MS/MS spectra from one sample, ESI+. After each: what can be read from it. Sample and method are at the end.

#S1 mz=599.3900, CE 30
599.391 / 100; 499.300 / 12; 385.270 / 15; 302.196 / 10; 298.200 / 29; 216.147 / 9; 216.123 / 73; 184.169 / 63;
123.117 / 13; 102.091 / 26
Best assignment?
Low-mass fragments fit 102.091 C5H12NO+. No formula scored well. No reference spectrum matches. Retention 68 s.

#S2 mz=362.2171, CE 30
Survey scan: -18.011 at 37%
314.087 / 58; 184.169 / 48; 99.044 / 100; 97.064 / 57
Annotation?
Best ion formula, uncertain: C17H32NO7+. Retention 68 s.
Peaks: m/z 97.064 C6H9O+; m/z 99.044 C5H7O2+; m/z 184.169 C11H22NO+

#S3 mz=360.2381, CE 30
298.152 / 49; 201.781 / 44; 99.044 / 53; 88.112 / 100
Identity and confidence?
Best ion formula, uncertain: C18H34NO6+. Retention 68 s.
Peaks: m/z 88.112 C5H14N+; m/z 99.044 C5H7O2+

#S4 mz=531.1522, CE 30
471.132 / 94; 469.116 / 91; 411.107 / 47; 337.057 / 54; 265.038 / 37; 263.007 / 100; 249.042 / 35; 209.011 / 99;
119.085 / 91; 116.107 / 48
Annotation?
Mass differences fit C2H4O2 to 471.132. Low-mass fragments fit 119.085 C9H11+, 116.107 C6H14NO+. No formula scored well. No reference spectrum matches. Retention 64 s.

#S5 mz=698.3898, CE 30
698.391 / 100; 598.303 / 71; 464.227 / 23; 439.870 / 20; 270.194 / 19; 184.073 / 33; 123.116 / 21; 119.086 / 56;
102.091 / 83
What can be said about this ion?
Low-mass fragments fit 123.116 C9H15+, 119.086 C9H11+, 102.091 C5H12NO+. No formula scored well. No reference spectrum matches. Retention 67 s.

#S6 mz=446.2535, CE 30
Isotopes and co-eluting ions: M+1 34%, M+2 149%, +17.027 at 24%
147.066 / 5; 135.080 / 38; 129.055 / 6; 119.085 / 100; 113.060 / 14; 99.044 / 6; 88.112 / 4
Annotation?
Ion C25H36NO6+, likely [M+NH4]+ of C25H32O6; structure open. Retention 68 s.
Possible structures for C25H32O6 [M+NH4]+ (probability): 0.13 Cc1ccc(C2OC(C(O)CO)C3OC(c4ccc(C)c(C)c4)OC(C)C3O2)cc1C; 0.09 Cc1ccc(C2OC3COC(c4ccc(C(C)C)cc4)OC3C(C(O)CO)O2)cc1C; 0.05 Cc1ccc(C2OCC3OC(c4ccc(C(C)C)cc4)OC(C(O)CO)C3O2)cc1C; 0.73 something else
Peaks: m/z 99.044 C5H7O2+; m/z 113.060 C6H9O2+; m/z 119.085 C9H11+; m/z 129.055 C6H9O3+; m/z 135.080 C9H11O+; m/z 147.066 C6H11O4+

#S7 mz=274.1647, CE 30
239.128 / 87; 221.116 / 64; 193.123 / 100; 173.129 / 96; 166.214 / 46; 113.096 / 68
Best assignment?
Ion C13H24NO5+, likely [M+NH4]+ of C13H20O5; structure open. A better scan would help confirm this. Retention 66 s.
Peaks: m/z 113.096 C7H13O+; m/z 193.123 C12H17O2+; m/z 221.116 C13H17O3+; m/z 239.128 C13H19O4+

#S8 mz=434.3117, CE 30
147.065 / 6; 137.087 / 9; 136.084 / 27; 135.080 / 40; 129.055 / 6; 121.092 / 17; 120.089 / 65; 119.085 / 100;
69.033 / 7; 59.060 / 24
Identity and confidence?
Low-mass fragments fit 147.065 C6H11O4+, 135.080 C9H11O+, 129.055 C6H9O3+, 119.085 C9H11+, 69.033 C4H5O+, 59.060 C2H7N2+. No formula scored well. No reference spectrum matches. The spectrum may be mixed. Retention 64 s.

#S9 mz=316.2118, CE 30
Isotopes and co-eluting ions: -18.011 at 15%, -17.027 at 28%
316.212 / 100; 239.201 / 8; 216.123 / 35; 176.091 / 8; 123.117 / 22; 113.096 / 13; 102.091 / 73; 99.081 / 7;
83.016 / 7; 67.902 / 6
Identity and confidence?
Tentatively COC(=O)CCC(=O)OCCN1C(C)(C)CC(O)CC1(C)C (C16H29NO5, [M+H]+). Retention 65 s.
Possible structures for C16H29NO5 [M+H]+ (probability): 0.63 COC(=O)CCC(=O)OCCN1C(C)(C)CC(O)CC1(C)C; 0.37 something else
Peaks: m/z 99.081 C6H11O+; m/z 102.091 C5H12NO+; m/z 113.096 C7H13O+; m/z 123.117 C9H15+; m/z 176.091 C7H14NO4+; m/z 216.123 C10H18NO4+; m/z 316.212 C16H30NO5+ precursor

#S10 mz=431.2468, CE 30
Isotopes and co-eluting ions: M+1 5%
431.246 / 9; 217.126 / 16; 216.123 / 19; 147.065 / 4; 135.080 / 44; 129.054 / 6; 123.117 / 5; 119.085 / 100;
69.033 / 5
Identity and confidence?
Likely COC(=O)CCC(=O)OCCN1C(C)(C)CC(OC(=O)CCC(=O)OC)CC1(C)C (C21H35NO8, [M+H]+). The selected precursor is its M+1 isotope peak. Retention 65 s.

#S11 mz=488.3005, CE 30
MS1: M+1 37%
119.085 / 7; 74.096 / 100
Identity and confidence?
Best ion formula, uncertain: C28H42NO6+. A better scan would help confirm this. Retention 68 s.
Peaks: m/z 74.096 C4H12N+; m/z 119.085 C9H11+

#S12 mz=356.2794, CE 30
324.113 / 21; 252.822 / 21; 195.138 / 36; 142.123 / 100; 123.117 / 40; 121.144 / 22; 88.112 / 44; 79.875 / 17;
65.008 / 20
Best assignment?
Low-mass fragments fit 123.117 C9H15+, 88.112 C5H14N+. No formula scored well. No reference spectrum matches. The spectrum may be mixed. Retention 66 s.

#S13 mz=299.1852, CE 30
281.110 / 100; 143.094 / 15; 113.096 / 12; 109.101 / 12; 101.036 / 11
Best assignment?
Best ion formula, uncertain: C16H27O5+. Another ion of the same compound would help confirm this. Some main peaks are unassigned, so the spectrum may be mixed. The spectrum may be mixed. Retention 64 s.

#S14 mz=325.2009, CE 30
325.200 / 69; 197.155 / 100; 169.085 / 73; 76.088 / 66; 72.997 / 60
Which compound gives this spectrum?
Best ion formula, uncertain: C18H29O5+. A better scan would help confirm this. The spectrum may be mixed. Retention 68 s.

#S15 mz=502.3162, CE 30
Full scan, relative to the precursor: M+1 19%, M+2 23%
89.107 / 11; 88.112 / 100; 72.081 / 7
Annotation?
Low-mass fragments fit 89.107 C4H13N2+, 88.112 C5H14N+, 72.081 C4H10N+. No formula scored well. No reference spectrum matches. Retention 65 s.

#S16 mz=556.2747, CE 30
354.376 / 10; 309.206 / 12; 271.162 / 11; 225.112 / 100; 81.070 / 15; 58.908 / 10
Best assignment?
Ion C27H42NO11+, likely [M+NH4]+ of C27H38O11; structure open. Class: Carboxylic acids and derivatives. A better scan would help confirm this. Retention 68 s.
Possible structures for C27H38O11 [M+NH4]+ (probability): 0.33 C=CC(=O)OCC(CC)(COCCC(=O)OCC(CC)(COC(=O)C=C)COC(=O)C=C)COC(=O)C=C; 0.03 C=CC(=O)OCCC(=O)OCC(CC)(COCC(CC)(COC(=O)C=C)COC(=O)C=C)COC(=O)C=C (in silico); 0.64 something else
Peaks: m/z 81.070 C6H9+; m/z 225.112 C12H17O4+; m/z 309.206 C18H29O4+

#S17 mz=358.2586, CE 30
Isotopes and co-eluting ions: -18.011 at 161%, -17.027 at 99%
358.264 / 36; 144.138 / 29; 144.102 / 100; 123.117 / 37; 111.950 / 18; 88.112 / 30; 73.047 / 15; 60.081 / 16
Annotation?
Best ion formula, uncertain: C19H36NO5+. A better scan would help confirm this. Retention 67 s.
Peaks: m/z 60.081 C3H10N+; m/z 88.112 C5H14N+; m/z 123.117 C9H15+; m/z 144.102 C7H14NO2+; m/z 144.138 C8H18NO+

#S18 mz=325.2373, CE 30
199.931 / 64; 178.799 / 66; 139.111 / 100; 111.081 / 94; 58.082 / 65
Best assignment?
Ion formula C19H33O4+; adduct and structure open. A better scan would help confirm this. The spectrum may be mixed. Retention 66 s.

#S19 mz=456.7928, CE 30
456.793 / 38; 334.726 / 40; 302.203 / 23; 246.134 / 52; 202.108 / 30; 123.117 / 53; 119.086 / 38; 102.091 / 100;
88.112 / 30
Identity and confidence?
Low-mass fragments fit 123.117 C9H15+, 119.086 C9H11+, 102.091 C5H12NO+, 88.112 C5H14N+. No formula scored well. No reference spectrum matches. Retention 66 s.

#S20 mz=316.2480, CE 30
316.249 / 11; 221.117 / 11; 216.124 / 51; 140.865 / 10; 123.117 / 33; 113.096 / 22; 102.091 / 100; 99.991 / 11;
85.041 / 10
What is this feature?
Best ion formula, uncertain: C17H34NO4+. Retention 67 s.
Peaks: m/z 102.091 C5H12NO+; m/z 113.096 C7H13O+; m/z 123.117 C9H15+; m/z 216.124 C10H18NO4+; m/z 316.249 C17H34NO4+ precursor

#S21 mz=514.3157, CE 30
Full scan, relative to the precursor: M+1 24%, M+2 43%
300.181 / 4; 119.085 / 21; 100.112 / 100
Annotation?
Best ion formula, uncertain: C30H44NO6+. Retention 64 s.
Peaks: m/z 100.112 C6H14N+; m/z 119.085 C9H11+; m/z 300.181 C15H26NO5+

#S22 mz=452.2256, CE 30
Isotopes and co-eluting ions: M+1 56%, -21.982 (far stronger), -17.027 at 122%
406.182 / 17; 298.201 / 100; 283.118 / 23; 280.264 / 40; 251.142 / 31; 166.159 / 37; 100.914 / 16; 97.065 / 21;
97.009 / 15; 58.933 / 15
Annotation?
Mass differences fit C2H6O to 406.182. Low-mass fragments fit 166.159 C11H20N+, 97.065 C6H9O+. No formula scored well. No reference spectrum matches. Retention 68 s.

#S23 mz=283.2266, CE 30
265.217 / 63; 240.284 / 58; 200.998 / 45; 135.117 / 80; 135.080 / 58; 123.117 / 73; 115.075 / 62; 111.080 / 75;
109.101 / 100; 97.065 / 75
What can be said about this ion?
Best ion formula, uncertain: C17H31O3+. The spectrum may be mixed. Retention 64 s.
Possible structures for C17H30O3 [M+H]+ (probability): 0.08 Listenolide, CCCCCCCCCCCC=C1C(=O)OC(C)C1O; 0.07 6-[2-[(3-pentyloxiran-2-yl)methyl]cyclopropyl]hexanoic acid, CCCCCC1OC1CC1CC1CCCCCC(=O)O; 0.85 something else
Peaks: m/z 97.065 C6H9O+; m/z 109.101 C8H13+; m/z 111.080 C7H11O+; m/z 115.075 C6H11O2+; m/z 123.117 C9H15+; m/z 135.080 C9H11O+; m/z 135.117 C10H15+

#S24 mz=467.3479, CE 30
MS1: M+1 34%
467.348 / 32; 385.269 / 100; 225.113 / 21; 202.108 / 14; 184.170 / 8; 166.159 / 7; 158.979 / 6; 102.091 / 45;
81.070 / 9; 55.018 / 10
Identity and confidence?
Best ion formula, uncertain: C26H47N2O5+. Another ion of the same compound would help confirm this. Retention 67 s.
Peaks: m/z 55.018 C3H3O+; m/z 81.070 C6H9+; m/z 102.091 C5H12NO+; m/z 166.159 C11H20N+; m/z 184.170 C11H22NO+; m/z 225.113 C12H17O4+; m/z 385.269 C20H37N2O5+; m/z 467.348 C26H47N2O5+ precursor

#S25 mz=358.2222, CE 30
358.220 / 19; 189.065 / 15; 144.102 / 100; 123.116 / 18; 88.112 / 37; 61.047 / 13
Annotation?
Best ion formula, uncertain: C18H32NO6+. The spectrum may be mixed. Retention 66 s.
Peaks: m/z 88.112 C5H14N+; m/z 123.116 C9H15+; m/z 144.102 C7H14NO2+; m/z 358.220 C18H32NO6+ precursor

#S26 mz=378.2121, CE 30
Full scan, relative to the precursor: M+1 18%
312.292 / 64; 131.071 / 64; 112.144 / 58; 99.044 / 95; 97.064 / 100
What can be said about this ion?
Best ion formula, uncertain: C17H32NO8+. Retention 64 s.
Peaks: m/z 97.064 C6H9O+; m/z 99.044 C5H7O2+

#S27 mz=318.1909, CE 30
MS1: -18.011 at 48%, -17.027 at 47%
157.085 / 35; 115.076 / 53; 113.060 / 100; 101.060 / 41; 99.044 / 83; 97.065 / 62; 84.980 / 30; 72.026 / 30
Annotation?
Ion C15H28NO6+, likely [M+NH4]+ of C15H24O6; structure open. Retention 65 s.
Peaks: m/z 97.065 C6H9O+; m/z 99.044 C5H7O2+; m/z 101.060 C5H9O2+; m/z 113.060 C6H9O2+; m/z 115.076 C6H11O2+; m/z 157.085 C8H13O3+

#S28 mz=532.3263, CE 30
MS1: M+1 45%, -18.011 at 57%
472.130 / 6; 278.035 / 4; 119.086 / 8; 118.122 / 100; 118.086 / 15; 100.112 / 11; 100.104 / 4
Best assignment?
Best ion formula, uncertain: C30H46NO7+. Another ion of the same compound would help confirm this. Retention 67 s.
Peaks: m/z 100.112 C6H14N+; m/z 118.086 C5H12NO2+; m/z 118.122 C6H16NO+; m/z 119.086 C9H11+

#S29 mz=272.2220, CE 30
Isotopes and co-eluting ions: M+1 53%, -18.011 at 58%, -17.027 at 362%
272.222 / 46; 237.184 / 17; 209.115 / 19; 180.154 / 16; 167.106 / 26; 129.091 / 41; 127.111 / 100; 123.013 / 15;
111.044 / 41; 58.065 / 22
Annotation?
Mass differences fit H2O + NH3 to 237.184. Low-mass fragments fit 129.091 C7H13O2+, 127.111 C8H15O+, 58.065 C3H8N+. No formula scored well. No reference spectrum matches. Retention 64 s.

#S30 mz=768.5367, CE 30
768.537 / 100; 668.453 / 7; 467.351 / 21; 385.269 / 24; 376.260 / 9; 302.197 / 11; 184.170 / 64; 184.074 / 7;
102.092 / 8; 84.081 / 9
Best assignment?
Ion C42H70N7O6+, likely [2M+NH4]+ of C21H33N3O3; structure open. Another ion of the same compound would help confirm this. Retention 65 s.
Peaks: m/z 84.081 C5H10N+; m/z 102.092 C5H12NO+; m/z 184.074 C10H8N4+•; m/z 184.170 C11H22NO+; m/z 302.197 C16H24N5O+; m/z 376.260 C23H36O4+•; m/z 385.269 C20H37N2O5+; m/z 467.351 C31H47O3+; m/z 668.453 C41H58N5O3+; m/z 768.537 C42H70N7O6+ precursor

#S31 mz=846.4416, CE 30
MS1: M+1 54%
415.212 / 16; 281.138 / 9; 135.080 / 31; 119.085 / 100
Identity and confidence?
Best ion formula, uncertain: C48H64NO12+. Another ion of the same compound would help confirm this. Retention 66 s.
Peaks: m/z 119.085 C9H11+; m/z 135.080 C9H11O+; m/z 281.138 C15H21O5+; m/z 415.212 C24H31O6+

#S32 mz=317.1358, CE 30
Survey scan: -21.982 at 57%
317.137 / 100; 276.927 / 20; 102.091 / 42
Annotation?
Best ion formula, uncertain: C16H22NaO5+. Another ion of the same compound would help confirm this. Retention 68 s.

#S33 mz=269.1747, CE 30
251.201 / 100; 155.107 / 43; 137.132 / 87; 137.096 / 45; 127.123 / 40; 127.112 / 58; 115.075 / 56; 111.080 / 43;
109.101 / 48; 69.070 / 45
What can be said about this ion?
Best ion formula, uncertain: C15H25O4+. The spectrum may be mixed. Retention 65 s.
Peaks: m/z 69.070 C5H9+; m/z 109.101 C8H13+; m/z 111.080 C7H11O+; m/z 115.075 C6H11O2+; m/z 127.112 C8H15O+; m/z 137.096 C9H13O+; m/z 137.132 C10H17+; m/z 155.107 C9H15O2+

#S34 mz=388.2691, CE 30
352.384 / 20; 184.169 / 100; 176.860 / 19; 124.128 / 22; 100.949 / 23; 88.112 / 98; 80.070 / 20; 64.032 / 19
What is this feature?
Low-mass fragments fit 88.112 C5H14N+. Formula candidates: C20H38NO6+, score 0.24. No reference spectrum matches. Retention 66 s.

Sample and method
Organism or sample type: Caenorhabditis elegans
Mass spectrometer: Thermo Orbitrap ID-X Tribrid
Material: whole worms (day 1 adults)
Genotype: wild type
Medium: NGM plates with OP50, 51 mM NaCl
Method: positive mode lipidomics, C18
Time: day 1 adult
Sample: sample source: C.Elegans tissue
Dataset: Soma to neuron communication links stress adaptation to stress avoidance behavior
